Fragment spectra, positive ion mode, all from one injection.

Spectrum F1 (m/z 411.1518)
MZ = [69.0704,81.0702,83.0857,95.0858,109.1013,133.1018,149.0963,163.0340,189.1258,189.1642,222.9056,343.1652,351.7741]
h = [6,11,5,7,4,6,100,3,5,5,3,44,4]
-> Low-mass fragments fit 149.0963 C10H13O+, 133.1018 C10H13+, 95.0858 C7H11+, 81.0702 C6H9+, 69.0704 C5H9+. Formula: undetermined. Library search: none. Observed at 417 s.

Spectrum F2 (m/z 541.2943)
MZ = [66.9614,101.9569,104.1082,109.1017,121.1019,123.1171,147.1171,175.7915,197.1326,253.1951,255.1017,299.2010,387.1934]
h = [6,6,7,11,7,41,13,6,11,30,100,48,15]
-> Candidate ion formulas, none certain: C35H41O5+ (75% of fragment height). Assuming C35H41O5+: main product ions: 299.2010 C20H27O2+, 255.1017 C16H15O3+, 253.1951 C19H25+, 197.1326 C15H17+, 147.1171 C11H15+, 123.1171 C9H15+, 121.1019 C9H13+, 109.1017 C8H13+. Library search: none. Observed at 362 s.

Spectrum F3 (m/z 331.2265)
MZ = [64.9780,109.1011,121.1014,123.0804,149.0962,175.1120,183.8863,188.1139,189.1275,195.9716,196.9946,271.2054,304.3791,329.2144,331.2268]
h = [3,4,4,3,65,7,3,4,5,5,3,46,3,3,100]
annotation = ["","C8H13+","C9H13+","C8H11O+","C10H13O+ (C11H18O2 lost)","C12H15O+ (C9H16O2 lost)","","","C13H17O+ (C8H14O2 lost)","","","C19H27O+ (C2H4O2 lost)","","","precursor"]
-> Likely formula C21H30O3 ([M+H]+, ion C21H31O3+). (p = 0.88). Observed at 424 s.
Ranked candidates for C21H30O3 [M+H]+: Totarol-19-Carboxylic Acid, Methyl Ester, COC(=O)C1(C)CCCC2(C)c3ccc(O)c(C(C)C)c3CCC12: 17%; COC(=O)C1(C)CCCC2(C)C1CCC1=CC(=O)C3(C)CCC12C3: 10%; COC(=O)C1(C)CCCC2(C)c3cc(O)c(C(C)C)cc3CCC12: 6%; COC(=O)C1(C)CCCC2(C)c3cc(O)cc(C(C)C)c3CCC12: 6%; CCCc1cc2c(cc1O)C1(C)CCCC(C)(C(=O)OC)C1CC2: 4%; not listed: 57%

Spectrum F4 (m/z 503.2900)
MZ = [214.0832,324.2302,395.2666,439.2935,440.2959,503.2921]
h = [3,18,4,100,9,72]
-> Candidate ion formulas, none certain: C23H43N4O6S+ (94% of fragment height). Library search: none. Observed at 353 s.

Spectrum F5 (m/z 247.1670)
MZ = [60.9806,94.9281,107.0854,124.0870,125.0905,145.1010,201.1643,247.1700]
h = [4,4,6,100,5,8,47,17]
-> Ion formula probably C16H23O2+. Observed at 450 s.

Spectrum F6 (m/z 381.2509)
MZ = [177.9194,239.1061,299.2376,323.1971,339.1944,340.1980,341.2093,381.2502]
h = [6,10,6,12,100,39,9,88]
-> Composition C22H34N2NaO2+; not identified further. Another ion of the same compound would help confirm this. Much of the strong signal is not assigned to this ion. Observed at 371 s.

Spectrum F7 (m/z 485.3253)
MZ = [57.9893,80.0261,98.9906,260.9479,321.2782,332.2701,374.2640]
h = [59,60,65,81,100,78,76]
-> Likely formula C30H44O5 ([M+H]+, ion C30H45O5+). Observed at 453 s.

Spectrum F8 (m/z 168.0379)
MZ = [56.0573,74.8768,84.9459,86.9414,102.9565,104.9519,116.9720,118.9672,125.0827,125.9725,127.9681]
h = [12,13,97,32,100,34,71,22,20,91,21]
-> Reads as inorganic or metal-containing ion. (p = 0.80). Observed at 570 s.

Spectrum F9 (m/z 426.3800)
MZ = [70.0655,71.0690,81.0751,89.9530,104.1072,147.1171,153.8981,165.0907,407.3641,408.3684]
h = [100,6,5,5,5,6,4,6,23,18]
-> Low-mass fragments fit 147.1171 C11H15+, 104.1072 C5H14NO+, 70.0655 C4H8N+. Formula: undetermined. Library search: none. Observed at 457 s.

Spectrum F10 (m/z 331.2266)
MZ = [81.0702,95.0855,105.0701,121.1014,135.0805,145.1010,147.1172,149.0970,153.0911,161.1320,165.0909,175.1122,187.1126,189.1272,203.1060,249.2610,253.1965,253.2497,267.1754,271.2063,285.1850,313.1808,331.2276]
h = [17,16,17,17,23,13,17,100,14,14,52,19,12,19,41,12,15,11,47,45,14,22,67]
annotation = ["C6H9+","C7H11+","C8H9+","C9H13+","C9H11O+ (C12H20O2 lost)","C11H13+ (C10H18O3 lost)","C11H15+ (C10H16O3 lost)","C10H13O+ (C11H18O2 lost)","C9H13O2+ (C12H18O lost)","C12H17+ (C9H14O3 lost)","C10H13O2+ (C11H18O lost)","C12H15O+ (C9H16O2 lost)","C13H15O+ (C8H16O2 lost)","C13H17O+ (C8H14O2 lost)","C13H15O2+ (C8H16O lost)","","C19H25+ (C2H6O3 lost)","","C19H23O+ (C2H8O2 lost)","C19H27O+ (C2H4O2 lost)","C19H25O2+ (C2H6O lost)","","precursor"]
-> Likely formula C21H30O3 ([M+H]+, ion C21H31O3+). (p = 0.81). Observed at 370 s.

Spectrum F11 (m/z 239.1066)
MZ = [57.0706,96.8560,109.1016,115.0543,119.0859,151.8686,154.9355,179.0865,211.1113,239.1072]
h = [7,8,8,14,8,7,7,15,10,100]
annotation = ["C4H9+ (C12H6O2 lost)","","","C9H7+ (C7H8O2 lost)","C9H11+ (C7H4O2 lost)","","","C14H11+ (C2H4O2 lost)","C15H15O+ (CO lost)","precursor"]
-> [M+H]+ of C16H14O2; best candidate, uncertain: Cinnamyl benzoate, O=C(OCC=Cc1ccccc1)c1ccccc1. (p = 0.59). Observed at 398 s.
Ranked candidates for C16H14O2 [M+H]+: Cinnamyl benzoate, O=C(OCC=Cc1ccccc1)c1ccccc1: 59%; not listed: 41%

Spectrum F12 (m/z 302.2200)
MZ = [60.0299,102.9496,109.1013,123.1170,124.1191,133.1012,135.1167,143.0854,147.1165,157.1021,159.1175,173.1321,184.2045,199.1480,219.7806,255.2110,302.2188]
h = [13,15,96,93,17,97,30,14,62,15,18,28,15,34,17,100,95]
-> Ion formula probably C20H29O2+. The selected precursor is its M+1 isotope peak. (p = 0.70). Observed at 415 s.

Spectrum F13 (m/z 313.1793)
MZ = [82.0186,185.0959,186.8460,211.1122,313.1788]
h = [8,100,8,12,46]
annotation = ["","C13H13O+ (C7H12O2 lost)","","C15H15O+ (C5H10O2 lost)","precursor"]
-> Composition C20H25O3+; not identified further. Class: Prenol lipids. (p = 0.92). Observed at 457 s.
Ranked candidates for C20H26O4 [M+H-H2O]+: 15-Hydroxy-7-oxodehydroabietic acid, CC(C)(O)c1ccc2c(c1)C(=O)CC1C(C)(C(=O)O)CCCC21C: 30%; not listed: 70%

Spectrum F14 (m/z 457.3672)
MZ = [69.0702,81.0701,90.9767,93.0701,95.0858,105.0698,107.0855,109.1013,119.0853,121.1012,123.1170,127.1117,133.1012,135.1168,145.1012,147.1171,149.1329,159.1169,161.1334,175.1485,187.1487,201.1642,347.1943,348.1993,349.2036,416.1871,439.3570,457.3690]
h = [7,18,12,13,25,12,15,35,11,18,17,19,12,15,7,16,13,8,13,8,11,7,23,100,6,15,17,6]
annotation = ["C5H9+","C6H9+","","C7H9+","C7H11+","C8H9+","C8H11+","C8H13+","C9H11+","C9H13+","C9H15+","C8H15O+","C10H13+","C10H15+","C11H13+","C11H15+","C11H17+","C12H15+","C12H17+","C13H19+","C14H19+","C15H21+","","","","","C30H47O2+ (H2O lost)","precursor"]
-> Composition C30H49O3+; not identified further. (p = 1.00). Observed at 451 s.

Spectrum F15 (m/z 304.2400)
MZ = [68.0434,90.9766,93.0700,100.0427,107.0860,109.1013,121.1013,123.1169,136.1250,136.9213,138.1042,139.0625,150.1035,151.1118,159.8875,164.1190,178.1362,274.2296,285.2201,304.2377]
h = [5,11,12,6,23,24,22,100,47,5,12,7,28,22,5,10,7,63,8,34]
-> Losses from the precursor: CH2O to 274.2296. Low-mass fragments fit 151.1118 C10H15O+, 123.1169 C9H15+, 121.1013 C9H13+, 109.1013 C8H13+, 107.0860 C8H11+, 93.0700 C7H9+. Formula: undetermined. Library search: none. Observed at 390 s.

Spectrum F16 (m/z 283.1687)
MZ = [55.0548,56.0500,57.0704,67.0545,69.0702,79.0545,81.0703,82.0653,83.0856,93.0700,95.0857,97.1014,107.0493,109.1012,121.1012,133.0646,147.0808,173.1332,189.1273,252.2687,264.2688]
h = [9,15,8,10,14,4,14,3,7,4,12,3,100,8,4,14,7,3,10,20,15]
annotation = ["C4H7+","","C4H9+","C5H7+","C5H9+","","C6H9+","","C6H11+","","C7H11+ (C12H12O2 lost)","","C7H7O+ (C12H16O lost)","C8H13+ (C11H10O2 lost)","","C9H9O+ (C10H14O lost)","C10H11O+ (C9H12O lost)","","C13H17O+ (C6H6O lost)","",""]
-> Likely formula C19H22O2 ([M+H]+, ion C19H23O2+). (p = 0.79). Observed at 350 s.

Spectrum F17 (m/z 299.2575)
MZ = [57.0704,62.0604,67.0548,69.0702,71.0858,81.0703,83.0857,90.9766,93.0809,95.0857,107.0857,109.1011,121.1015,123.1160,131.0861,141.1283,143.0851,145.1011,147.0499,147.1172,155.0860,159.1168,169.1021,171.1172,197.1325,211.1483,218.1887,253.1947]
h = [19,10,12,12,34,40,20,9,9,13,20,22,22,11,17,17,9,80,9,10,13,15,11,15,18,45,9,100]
annotation = ["C4H9+","","C5H7+","C5H9+","C5H11+","C6H9+","C6H11+","","","C7H11+","C8H11+ (C10H24O3 lost)","C8H13+ (C10H22O3 lost)","C9H13+ (C9H22O3 lost)","C9H15+ (C9H20O3 lost)","C10H11+ (C8H24O3 lost)","C9H17O+ (C9H18O2 lost)","","C11H13+ (C7H22O3 lost)","","C11H15+ (C7H20O3 lost)","","C12H15+ (C6H20O3 lost)","","","","","",""]
-> Composition C18H35O3+; not identified further. (p = 1.00). Observed at 430 s.
Ranked candidates for C18H34O3 [M+H]+: 10-Oxooctadecanoic acid, CCCCCCCCC(=O)CCCCCCCCC(=O)O: 9%; FA 18:1+1O, CCCCCCCCC1OC1CCCCCCCC(=O)O: 6%; not listed: 85%

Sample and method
Sample origin: Rattus norvegicus
Instrument: Q Exactive
Preparation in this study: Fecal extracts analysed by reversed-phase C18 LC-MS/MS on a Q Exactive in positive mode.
Material: feces
Setting: chronic disruption of rhythms
Treatment: prebiotic diet
Data set: ONR Primary - Rat - fecal
Keywords: ONR, Stool, metabolomics, sleep, GNPS
